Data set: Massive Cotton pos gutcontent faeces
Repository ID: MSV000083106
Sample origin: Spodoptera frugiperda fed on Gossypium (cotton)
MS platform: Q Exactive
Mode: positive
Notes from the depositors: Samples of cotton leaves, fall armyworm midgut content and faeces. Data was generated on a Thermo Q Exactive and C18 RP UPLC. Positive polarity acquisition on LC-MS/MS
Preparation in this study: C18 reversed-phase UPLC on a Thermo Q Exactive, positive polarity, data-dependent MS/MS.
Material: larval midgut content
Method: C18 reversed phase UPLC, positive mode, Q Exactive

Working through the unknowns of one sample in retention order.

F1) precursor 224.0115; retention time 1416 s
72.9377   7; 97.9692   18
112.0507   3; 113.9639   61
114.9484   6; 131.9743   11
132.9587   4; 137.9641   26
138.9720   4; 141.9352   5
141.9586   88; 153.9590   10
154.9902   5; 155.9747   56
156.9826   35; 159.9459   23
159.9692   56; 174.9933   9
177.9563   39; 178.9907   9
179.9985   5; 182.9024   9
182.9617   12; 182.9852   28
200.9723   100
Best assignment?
Likely inorganic or metal-containing ion. (p = 0.80)

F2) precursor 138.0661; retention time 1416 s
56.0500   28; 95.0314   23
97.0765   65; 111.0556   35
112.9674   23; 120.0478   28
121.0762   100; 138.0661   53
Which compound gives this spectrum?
Ion C6H8N3O+, likely [M+H]+ of C6H7N3O; structure open.

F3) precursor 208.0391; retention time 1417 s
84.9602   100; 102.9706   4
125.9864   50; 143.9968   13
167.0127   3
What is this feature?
Likely inorganic or metal-containing ion. (p = 0.80)

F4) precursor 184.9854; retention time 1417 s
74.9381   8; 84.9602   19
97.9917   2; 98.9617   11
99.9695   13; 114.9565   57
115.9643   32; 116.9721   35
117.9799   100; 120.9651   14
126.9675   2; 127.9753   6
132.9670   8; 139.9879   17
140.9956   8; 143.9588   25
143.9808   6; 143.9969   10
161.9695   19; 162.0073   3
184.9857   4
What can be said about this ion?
Likely inorganic or metal-containing ion. (p = 0.80)

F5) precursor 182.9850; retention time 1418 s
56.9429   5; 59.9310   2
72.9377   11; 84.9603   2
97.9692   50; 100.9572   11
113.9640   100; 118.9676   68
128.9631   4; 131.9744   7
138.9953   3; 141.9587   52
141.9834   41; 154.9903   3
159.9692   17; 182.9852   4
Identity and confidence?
Reads as iron adduct ion (FeC5H7N2O2+). (p = 0.93)

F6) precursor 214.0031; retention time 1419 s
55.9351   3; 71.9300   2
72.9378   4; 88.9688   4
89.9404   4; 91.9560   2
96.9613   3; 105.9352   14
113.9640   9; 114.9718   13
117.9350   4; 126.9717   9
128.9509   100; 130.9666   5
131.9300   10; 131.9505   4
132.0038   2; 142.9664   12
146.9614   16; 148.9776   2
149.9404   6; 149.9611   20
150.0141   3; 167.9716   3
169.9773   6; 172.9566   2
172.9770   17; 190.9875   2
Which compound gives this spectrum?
Likely inorganic or metal-containing ion. (p = 0.80)

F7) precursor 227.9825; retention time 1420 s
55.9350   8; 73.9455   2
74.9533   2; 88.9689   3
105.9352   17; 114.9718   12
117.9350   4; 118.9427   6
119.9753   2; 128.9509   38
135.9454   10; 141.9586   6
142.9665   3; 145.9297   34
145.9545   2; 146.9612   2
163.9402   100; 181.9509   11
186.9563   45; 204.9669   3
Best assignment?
Likely inorganic or metal-containing ion. (p = 0.80)

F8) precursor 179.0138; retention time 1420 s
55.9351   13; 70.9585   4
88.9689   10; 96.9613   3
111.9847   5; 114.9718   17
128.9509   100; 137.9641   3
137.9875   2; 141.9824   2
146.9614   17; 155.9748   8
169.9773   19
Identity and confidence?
Likely inorganic or metal-containing ion. (p = 0.80)

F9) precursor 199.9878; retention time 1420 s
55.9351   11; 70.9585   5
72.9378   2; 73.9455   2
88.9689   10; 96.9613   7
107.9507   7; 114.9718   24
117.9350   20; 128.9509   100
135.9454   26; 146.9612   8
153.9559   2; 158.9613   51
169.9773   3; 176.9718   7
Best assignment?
Likely inorganic or metal-containing ion. (p = 0.80)

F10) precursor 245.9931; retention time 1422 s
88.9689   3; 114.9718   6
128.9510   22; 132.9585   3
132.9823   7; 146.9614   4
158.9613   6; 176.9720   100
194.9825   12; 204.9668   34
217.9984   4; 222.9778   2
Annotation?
Likely inorganic or metal-containing ion. (p = 0.80)

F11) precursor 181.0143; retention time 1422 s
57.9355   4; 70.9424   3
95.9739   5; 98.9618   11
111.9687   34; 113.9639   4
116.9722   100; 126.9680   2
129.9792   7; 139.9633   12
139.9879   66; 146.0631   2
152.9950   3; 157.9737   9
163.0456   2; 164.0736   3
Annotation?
Likely inorganic or metal-containing ion. (p = 0.80)

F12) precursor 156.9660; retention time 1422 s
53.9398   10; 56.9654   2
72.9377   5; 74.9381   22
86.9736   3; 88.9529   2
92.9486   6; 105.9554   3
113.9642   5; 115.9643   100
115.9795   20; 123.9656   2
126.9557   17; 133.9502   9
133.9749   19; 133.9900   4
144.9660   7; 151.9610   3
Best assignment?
Likely inorganic or metal-containing ion. (p = 0.80)

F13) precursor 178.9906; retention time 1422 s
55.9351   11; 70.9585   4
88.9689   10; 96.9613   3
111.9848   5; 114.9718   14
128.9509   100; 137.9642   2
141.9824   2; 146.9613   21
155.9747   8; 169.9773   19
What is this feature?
Likely inorganic or metal-containing ion. (p = 0.80)

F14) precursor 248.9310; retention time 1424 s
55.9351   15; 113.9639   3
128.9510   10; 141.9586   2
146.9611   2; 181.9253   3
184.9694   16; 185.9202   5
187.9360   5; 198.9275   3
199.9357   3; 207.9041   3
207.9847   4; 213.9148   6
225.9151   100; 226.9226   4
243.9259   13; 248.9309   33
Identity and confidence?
Likely inorganic or metal-containing ion. (p = 0.80)

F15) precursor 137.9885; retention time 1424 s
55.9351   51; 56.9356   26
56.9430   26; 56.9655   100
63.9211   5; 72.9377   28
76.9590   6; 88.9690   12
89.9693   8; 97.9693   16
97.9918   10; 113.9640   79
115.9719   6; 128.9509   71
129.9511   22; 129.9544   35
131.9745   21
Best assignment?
Likely inorganic or metal-containing ion. (p = 0.80)

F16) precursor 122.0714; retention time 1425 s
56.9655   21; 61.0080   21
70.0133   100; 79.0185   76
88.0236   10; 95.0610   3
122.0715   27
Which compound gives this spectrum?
Best ion formula, uncertain: C6H8N3+. A better scan would help confirm this. Much of the strong signal is not assigned to this ion.

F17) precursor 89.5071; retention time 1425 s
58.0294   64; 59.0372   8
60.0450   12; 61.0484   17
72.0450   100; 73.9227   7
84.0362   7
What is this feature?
Unknown.

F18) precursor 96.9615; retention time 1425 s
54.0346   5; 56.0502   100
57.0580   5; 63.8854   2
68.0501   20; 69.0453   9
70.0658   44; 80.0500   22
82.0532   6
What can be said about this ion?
No confident match or formula.

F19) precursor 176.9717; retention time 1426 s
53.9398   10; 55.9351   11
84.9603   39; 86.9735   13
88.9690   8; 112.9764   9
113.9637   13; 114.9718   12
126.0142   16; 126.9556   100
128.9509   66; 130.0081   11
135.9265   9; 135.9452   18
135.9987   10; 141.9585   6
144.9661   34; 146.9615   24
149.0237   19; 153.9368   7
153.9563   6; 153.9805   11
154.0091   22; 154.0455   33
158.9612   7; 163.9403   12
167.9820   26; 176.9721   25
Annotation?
Likely inorganic or metal-containing ion. (p = 0.80)
